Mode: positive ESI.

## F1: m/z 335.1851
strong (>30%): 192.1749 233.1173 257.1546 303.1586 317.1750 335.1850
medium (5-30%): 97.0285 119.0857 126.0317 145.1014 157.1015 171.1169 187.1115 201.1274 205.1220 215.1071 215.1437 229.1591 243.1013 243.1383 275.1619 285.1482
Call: By mass alone: 171.1169 C13H15+, 157.1015 C12H13+, 119.0857 C9H11+, 97.0285 C5H5O2+. Observed at 8.7 min.

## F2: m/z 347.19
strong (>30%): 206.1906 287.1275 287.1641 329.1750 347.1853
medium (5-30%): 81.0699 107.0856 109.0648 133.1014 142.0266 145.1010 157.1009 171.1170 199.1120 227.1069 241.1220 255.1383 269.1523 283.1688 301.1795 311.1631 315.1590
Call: Reads as calcium adduct ion (CaC16H34NO2Cl+). Observed at 8.7 min.

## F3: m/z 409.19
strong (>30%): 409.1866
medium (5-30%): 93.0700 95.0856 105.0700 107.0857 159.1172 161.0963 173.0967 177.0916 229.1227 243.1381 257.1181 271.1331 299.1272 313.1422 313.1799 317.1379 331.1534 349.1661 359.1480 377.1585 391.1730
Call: Reads as calcium adduct ion (CaC17H36NO5Cl+). Observed at 8.7 min.

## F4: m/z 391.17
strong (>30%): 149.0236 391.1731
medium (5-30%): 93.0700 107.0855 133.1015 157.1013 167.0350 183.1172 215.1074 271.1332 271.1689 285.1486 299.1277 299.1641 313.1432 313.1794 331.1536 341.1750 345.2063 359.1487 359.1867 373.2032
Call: By mass alone: 157.1013 C12H13+, 133.1015 C10H13+, 107.0855 C8H11+, 93.0700 C7H9+. Observed at 8.7 min.

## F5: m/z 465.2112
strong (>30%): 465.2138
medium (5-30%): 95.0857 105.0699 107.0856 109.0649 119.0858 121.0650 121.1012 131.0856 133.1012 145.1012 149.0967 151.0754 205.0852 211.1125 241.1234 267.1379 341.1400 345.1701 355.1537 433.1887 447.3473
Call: By mass alone: 149.0967 C10H13O+, 133.1012 C10H13+, 131.0856 C10H11+, 121.1012 C9H13+, 121.0650 C8H9O+, 119.0858 C9H11+, 109.0649 C7H9O+, 107.0856 C8H11+, 105.0699 C8H9+, 95.0857 C7H11+. Observed at 8.9 min.

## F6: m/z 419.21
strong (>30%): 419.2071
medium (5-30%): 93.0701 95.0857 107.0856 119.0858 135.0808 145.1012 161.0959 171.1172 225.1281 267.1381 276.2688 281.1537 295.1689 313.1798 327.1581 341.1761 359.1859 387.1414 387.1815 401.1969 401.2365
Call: By mass alone: 171.1172 C13H15+, 135.0808 C9H11O+, 119.0858 C9H11+, 107.0856 C8H11+, 95.0857 C7H11+, 93.0701 C7H9+. Observed at 9.0 min.

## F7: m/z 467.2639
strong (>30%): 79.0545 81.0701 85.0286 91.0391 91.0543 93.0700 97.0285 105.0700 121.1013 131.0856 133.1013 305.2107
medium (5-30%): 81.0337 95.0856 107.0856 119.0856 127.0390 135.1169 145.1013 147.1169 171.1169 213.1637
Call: By mass alone: 171.1169 C13H15+, 147.1169 C11H15+, 135.1169 C10H15+, 133.1013 C10H13+, 131.0856 C10H11+, 127.0390 C6H7O3+, 121.1013 C9H13+, 119.0856 C9H11+, 107.0856 C8H11+, 105.0700 C8H9+, 97.0285 C5H5O2+, 95.0856 C7H11+, 93.0700 C7H9+, 91.0543 C7H7+, 91.0391 C3H7O3+, 85.0286 C4H5O2+, 81.0701 C6H9+, 81.0337 C5H5O+, 79.0545 C6H7+. Possible markers: 91.0543 (benzyl or tropylium). Observed at 9.1 min.

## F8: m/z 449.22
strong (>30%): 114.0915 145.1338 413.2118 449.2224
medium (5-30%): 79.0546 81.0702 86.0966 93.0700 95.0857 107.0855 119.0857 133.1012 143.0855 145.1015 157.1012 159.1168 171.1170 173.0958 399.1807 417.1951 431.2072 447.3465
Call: By mass alone: 171.1170 C13H15+, 159.1168 C12H15+, 157.1012 C12H13+, 145.1338 C7H17N2O+, 143.0855 C11H11+, 133.1012 C10H13+, 119.0857 C9H11+, 114.0915 C6H12NO+, 107.0855 C8H11+, 95.0857 C7H11+, 93.0700 C7H9+, 86.0966 C5H12N+, 81.0702 C6H9+, 79.0546 C6H7+. Possible markers: 86.0966 (leucine or isoleucine immonium). Observed at 9.2 min.

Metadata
Source given for the study: environmental samples
Instrument: Q Exactive
Extract: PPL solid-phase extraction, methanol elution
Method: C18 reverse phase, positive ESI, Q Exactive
Material: seawater dissolved organic matter
Latitude and longitude as deposited: 34.85 N, 121.43 W
Title: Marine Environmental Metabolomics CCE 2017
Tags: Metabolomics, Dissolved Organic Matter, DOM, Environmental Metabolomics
